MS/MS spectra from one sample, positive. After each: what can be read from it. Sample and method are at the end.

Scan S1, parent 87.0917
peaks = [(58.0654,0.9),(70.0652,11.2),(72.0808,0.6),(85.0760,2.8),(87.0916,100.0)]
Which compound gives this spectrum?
[M+H]+ of C4H10N2, probably Piperazine, C1CNCCN1. Elutes at 16.3 min.
Candidates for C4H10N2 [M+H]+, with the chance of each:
  Piperazine, C1CNCCN1 70%
  Diazinane, C1CCNNC1 3%
  not listed 27%
Fragment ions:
  58.0654 = C3H8N+ loss of CH3N
  70.0652 = C4H8N+ loss of NH3
  87.0916 = precursor

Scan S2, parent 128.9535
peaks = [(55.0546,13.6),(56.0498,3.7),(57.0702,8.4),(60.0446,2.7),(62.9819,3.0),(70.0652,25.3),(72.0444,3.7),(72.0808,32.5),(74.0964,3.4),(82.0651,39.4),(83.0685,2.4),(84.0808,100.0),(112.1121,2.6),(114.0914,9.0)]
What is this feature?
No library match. No confident formula. Elutes at 15.6 min.

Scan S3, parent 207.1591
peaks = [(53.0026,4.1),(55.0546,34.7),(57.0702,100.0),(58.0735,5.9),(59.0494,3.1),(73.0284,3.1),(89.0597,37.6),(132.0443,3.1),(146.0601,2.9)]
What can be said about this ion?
Tentatively Triethylene glycol monobutyl ether, CCCCOCCOCCOCCO (C10H22O4, [M+H]+). Class: Organooxygen compounds. Elutes at 16.2 min.
Candidates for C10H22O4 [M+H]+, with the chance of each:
  Triethylene glycol monobutyl ether, CCCCOCCOCCOCCO 58%
  not listed 42%
Fragment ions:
  53.0026 = C3HO+
  55.0546 = C4H7+
  57.0702 = C4H9+
  89.0597 = C4H9O2+

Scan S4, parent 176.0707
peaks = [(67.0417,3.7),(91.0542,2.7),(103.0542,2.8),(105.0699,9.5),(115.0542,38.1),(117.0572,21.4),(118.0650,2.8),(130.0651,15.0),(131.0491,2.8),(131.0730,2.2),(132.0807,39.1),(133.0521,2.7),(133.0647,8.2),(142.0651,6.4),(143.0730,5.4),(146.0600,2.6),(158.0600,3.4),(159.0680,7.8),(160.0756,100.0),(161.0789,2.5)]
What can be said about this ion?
Ion formula C10H10NO2+; adduct and structure open. Elutes at 15.8 min.
Fragment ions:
  105.0699 = C8H9+ loss of C2HNO2
  115.0542 = C9H7+ loss of CH3NO2
  117.0572 = C8H7N+•
  130.0651 = C9H8N+ loss of CH2O2
  132.0807 = C9H10N+ loss of CO2
  133.0647 = C9H9O+ loss of HNCO

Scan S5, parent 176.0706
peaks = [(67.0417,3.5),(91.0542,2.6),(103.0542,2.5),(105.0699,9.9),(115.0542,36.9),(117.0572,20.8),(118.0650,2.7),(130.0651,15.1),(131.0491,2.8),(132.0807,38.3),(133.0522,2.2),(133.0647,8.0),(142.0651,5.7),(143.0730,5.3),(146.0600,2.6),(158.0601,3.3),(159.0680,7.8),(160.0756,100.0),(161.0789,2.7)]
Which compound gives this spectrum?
Ion formula C10H10NO2+; adduct and structure open. Elutes at 15.6 min.
Fragment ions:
  105.0699 = C8H9+ loss of C2HNO2
  115.0542 = C9H7+ loss of CH3NO2
  117.0572 = C8H7N+•
  130.0651 = C9H8N+ loss of CH2O2
  132.0807 = C9H10N+ loss of CO2
  133.0647 = C9H9O+ loss of HNCO

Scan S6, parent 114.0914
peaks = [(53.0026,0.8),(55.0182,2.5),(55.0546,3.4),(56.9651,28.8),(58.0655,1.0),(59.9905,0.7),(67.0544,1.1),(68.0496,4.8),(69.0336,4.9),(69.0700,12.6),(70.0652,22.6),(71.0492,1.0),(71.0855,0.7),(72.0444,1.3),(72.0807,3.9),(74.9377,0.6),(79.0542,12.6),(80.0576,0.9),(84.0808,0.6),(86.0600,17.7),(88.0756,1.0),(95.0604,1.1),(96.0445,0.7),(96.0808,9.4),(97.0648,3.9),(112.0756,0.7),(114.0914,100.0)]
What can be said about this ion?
Ion formula C6H12NO+; adduct and structure open. Elutes at 16.1 min.
Candidates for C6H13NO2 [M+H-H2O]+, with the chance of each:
  Aminocaproic acid, NCCCCCC(=O)O 12%
  5-amino-3-methylpentanoic acid, CC(CCN)CC(=O)O 3%
  not listed 85%
Fragment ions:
  55.0182 = C3H3O+ loss of C3H9N
  55.0546 = C4H7+ loss of C2H5NO
  68.0496 = C4H6N+ loss of C2H6O
  69.0336 = C4H5O+ loss of C2H7N
  69.0700 = C5H9+ loss of CH3NO
  70.0652 = C4H8N+ loss of C2H4O
  72.0444 = C3H6NO+ loss of C3H6
  72.0807 = C4H10N+ loss of C2H2O
  79.0542 = C6H7+ loss of H2O + NH3
  86.0600 = C4H8NO+ loss of C2H4
  96.0808 = C6H10N+ loss of H2O
  97.0648 = C6H9O+ loss of NH3
  114.0914 = precursor

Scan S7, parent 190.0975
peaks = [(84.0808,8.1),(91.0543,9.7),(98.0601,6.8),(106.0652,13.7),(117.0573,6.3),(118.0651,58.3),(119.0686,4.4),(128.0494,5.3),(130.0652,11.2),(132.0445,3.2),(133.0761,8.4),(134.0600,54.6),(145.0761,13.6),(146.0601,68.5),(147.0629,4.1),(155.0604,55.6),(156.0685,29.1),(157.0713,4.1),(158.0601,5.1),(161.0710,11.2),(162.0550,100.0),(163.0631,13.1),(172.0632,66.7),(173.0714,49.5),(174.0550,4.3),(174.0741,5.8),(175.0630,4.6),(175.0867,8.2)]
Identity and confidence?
Ion formula probably C10H12N3O+. Elutes at 15.6 min.
Fragment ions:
  91.0543 = C7H7+ loss of C3H5N3O
  98.0601 = C5H8NO+ loss of C5H4N2
  106.0652 = C7H8N+ loss of C3H4N2O
  118.0651 = C8H8N+ loss of C2H4N2O
  128.0494 = C9H6N+ loss of CH6N2O
  130.0652 = C9H8N+ loss of CH4N2O
  133.0761 = C8H9N2+ loss of C2H3NO
  134.0600 = C8H8NO+ loss of C2H4N2
  145.0761 = C9H9N2+ loss of CH3NO
  146.0601 = C9H8NO+ loss of CH4N2
  155.0604 = C10H7N2+ loss of H2O + NH3
  156.0685 = C10H8N2+•
  161.0710 = C9H9N2O+ loss of CH3N
  172.0632 = C10H8N2O+•
  173.0714 = C10H9N2O+ loss of NH3

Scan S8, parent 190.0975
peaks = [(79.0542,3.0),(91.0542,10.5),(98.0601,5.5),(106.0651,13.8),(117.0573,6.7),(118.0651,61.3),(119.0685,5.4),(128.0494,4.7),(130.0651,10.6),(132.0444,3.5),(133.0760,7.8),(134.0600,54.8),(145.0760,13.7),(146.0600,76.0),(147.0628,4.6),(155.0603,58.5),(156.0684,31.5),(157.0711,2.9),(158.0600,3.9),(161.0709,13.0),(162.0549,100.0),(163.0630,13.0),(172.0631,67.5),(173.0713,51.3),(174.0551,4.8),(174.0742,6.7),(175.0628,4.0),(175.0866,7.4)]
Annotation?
Ion formula probably C10H12N3O+. Elutes at 16.0 min.
Fragment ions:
  91.0542 = C7H7+ loss of C3H5N3O
  98.0601 = C5H8NO+ loss of C5H4N2
  106.0651 = C7H8N+ loss of C3H4N2O
  118.0651 = C8H8N+ loss of C2H4N2O
  128.0494 = C9H6N+ loss of CH6N2O
  130.0651 = C9H8N+ loss of CH4N2O
  133.0760 = C8H9N2+ loss of C2H3NO
  134.0600 = C8H8NO+ loss of C2H4N2
  145.0760 = C9H9N2+ loss of CH3NO
  146.0600 = C9H8NO+ loss of CH4N2
  155.0603 = C10H7N2+ loss of H2O + NH3
  156.0684 = C10H8N2+•
  161.0709 = C9H9N2O+ loss of CH3N
  172.0631 = C10H8N2O+•
  173.0713 = C10H9N2O+ loss of NH3

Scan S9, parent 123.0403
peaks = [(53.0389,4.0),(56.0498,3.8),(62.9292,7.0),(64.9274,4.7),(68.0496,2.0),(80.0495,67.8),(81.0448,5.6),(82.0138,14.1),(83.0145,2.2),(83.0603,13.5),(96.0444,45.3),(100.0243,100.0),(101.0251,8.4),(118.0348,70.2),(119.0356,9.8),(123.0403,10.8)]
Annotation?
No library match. No confident formula. Elutes at 15.9 min.

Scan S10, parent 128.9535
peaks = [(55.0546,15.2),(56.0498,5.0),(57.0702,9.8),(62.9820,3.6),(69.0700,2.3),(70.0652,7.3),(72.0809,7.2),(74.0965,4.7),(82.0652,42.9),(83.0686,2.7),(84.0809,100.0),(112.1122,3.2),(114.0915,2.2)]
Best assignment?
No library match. No confident formula. Elutes at 15.8 min.

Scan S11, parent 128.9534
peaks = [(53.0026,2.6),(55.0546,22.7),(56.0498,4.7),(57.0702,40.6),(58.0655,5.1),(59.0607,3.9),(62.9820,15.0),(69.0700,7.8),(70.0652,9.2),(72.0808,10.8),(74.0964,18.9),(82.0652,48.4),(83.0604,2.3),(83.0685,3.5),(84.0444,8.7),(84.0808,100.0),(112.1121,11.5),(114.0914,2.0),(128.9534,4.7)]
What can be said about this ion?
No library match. No confident formula. Elutes at 16.0 min.

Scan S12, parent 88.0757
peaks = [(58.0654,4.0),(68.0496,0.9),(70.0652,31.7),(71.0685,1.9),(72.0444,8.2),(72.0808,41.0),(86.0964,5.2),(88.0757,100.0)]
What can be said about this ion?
Ion formula C4H10NO+; adduct and structure open. Possibly formed in the source. Elutes at 15.7 min.

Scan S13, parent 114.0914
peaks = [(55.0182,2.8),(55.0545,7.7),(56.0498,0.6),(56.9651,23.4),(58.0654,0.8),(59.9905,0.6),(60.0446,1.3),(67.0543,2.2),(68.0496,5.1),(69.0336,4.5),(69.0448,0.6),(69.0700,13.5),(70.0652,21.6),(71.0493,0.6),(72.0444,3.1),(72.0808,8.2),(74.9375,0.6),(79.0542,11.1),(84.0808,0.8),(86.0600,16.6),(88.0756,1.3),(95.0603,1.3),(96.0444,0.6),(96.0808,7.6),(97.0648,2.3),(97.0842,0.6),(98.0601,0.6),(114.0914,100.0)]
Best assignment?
Ion formula C6H12NO+; adduct and structure open. Elutes at 16.0 min.
Candidates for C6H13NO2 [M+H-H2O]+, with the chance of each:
  Aminocaproic acid, NCCCCCC(=O)O 12%
  5-amino-3-methylpentanoic acid, CC(CCN)CC(=O)O 3%
  not listed 85%
Fragment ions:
  55.0182 = C3H3O+ loss of C3H9N
  55.0545 = C4H7+ loss of C2H5NO
  60.0446 = C2H6NO+ loss of C4H6
  67.0543 = C5H7+ loss of CH5NO
  68.0496 = C4H6N+ loss of C2H6O
  69.0336 = C4H5O+ loss of C2H7N
  69.0700 = C5H9+ loss of CH3NO
  70.0652 = C4H8N+ loss of C2H4O
  72.0444 = C3H6NO+ loss of C3H6
  72.0808 = C4H10N+ loss of C2H2O
  79.0542 = C6H7+ loss of H2O + NH3
  86.0600 = C4H8NO+ loss of C2H4
  88.0756 = C4H10NO+ loss of C2H2
  96.0808 = C6H10N+ loss of H2O
  97.0648 = C6H9O+ loss of NH3
  114.0914 = precursor

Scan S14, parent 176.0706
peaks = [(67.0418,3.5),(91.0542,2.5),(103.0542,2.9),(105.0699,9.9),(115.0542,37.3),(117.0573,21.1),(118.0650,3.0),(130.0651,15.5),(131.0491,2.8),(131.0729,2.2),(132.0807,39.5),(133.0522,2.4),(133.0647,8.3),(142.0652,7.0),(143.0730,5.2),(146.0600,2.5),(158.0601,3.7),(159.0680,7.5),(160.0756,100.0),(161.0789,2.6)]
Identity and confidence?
Ion formula C10H10NO2+; adduct and structure open. Elutes at 16.2 min.
Fragment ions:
  105.0699 = C8H9+ loss of C2HNO2
  115.0542 = C9H7+ loss of CH3NO2
  117.0573 = C8H7N+•
  130.0651 = C9H8N+ loss of CH2O2
  132.0807 = C9H10N+ loss of CO2
  133.0647 = C9H9O+ loss of HNCO

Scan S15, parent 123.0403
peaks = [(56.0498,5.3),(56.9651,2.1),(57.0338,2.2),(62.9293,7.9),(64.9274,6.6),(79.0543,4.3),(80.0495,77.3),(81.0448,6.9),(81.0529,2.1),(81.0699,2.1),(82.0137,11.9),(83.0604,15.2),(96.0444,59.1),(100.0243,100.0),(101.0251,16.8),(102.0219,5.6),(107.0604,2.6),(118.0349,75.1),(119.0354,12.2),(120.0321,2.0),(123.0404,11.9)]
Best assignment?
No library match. No confident formula. Small ions: 56.0498 C3H6N+. Elutes at 16.2 min.

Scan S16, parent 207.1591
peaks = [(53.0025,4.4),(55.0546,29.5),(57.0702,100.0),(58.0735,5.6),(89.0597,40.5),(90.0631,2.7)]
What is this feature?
Tentatively Triethylene glycol monobutyl ether, CCCCOCCOCCOCCO (C10H22O4, [M+H]+). Class: Organooxygen compounds. Elutes at 15.8 min.
Candidates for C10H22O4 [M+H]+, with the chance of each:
  Triethylene glycol monobutyl ether, CCCCOCCOCCOCCO 57%
  not listed 43%
Fragment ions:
  53.0025 = C3HO+
  55.0546 = C4H7+
  57.0702 = C4H9+
  89.0597 = C4H9O2+

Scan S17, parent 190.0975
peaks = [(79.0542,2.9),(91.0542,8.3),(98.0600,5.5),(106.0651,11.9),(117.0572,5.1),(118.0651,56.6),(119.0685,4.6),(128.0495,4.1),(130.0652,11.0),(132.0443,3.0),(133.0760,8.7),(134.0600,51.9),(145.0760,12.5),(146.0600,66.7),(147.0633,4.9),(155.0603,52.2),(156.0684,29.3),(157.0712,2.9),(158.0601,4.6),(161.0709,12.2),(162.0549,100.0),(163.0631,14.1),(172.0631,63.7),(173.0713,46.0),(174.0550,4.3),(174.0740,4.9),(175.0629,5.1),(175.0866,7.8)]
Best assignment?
Ion formula probably C10H12N3O+. Elutes at 16.2 min.
Fragment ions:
  91.0542 = C7H7+ loss of C3H5N3O
  98.0600 = C5H8NO+ loss of C5H4N2
  106.0651 = C7H8N+ loss of C3H4N2O
  118.0651 = C8H8N+ loss of C2H4N2O
  128.0495 = C9H6N+ loss of CH6N2O
  130.0652 = C9H8N+ loss of CH4N2O
  133.0760 = C8H9N2+ loss of C2H3NO
  134.0600 = C8H8NO+ loss of C2H4N2
  145.0760 = C9H9N2+ loss of CH3NO
  146.0600 = C9H8NO+ loss of CH4N2
  155.0603 = C10H7N2+ loss of H2O + NH3
  156.0684 = C10H8N2+•
  161.0709 = C9H9N2O+ loss of CH3N
  172.0631 = C10H8N2O+•
  173.0713 = C10H9N2O+ loss of NH3

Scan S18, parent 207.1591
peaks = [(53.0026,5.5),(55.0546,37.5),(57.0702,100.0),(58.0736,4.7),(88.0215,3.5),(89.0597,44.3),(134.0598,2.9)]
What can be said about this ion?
Tentatively Triethylene glycol monobutyl ether, CCCCOCCOCCOCCO (C10H22O4, [M+H]+). Elutes at 16.0 min.
Candidates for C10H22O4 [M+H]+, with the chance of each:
  Triethylene glycol monobutyl ether, CCCCOCCOCCOCCO 58%
  not listed 42%
Fragment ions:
  53.0026 = C3HO+
  55.0546 = C4H7+
  57.0702 = C4H9+
  89.0597 = C4H9O2+

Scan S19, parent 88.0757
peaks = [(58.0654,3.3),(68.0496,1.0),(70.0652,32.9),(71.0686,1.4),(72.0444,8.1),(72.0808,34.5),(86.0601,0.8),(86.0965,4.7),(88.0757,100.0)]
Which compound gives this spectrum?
Ion formula C4H10NO+; adduct and structure open. Possibly formed in the source. Elutes at 15.9 min.
Fragment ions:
  58.0654 = C3H8N+ loss of CH2O
  70.0652 = C4H8N+ loss of H2O
  72.0444 = C3H6NO+ loss of CH4
  88.0757 = precursor

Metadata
Source: Escherichia coli
Instrument: Exactive (Thermo Scientific)
Study design: Untargeted LC-MS metabolomics of Escherichia coli treated with eight antibacterial compounds, with blinded analysis to infer modes of action. An untreated control was followed over 4 h to show metabolome drift over time.
Study: MetaboLights MTBLS464 - GNPS Untargeted Metabolomics To Ascertain Antibiotic Modes of Action
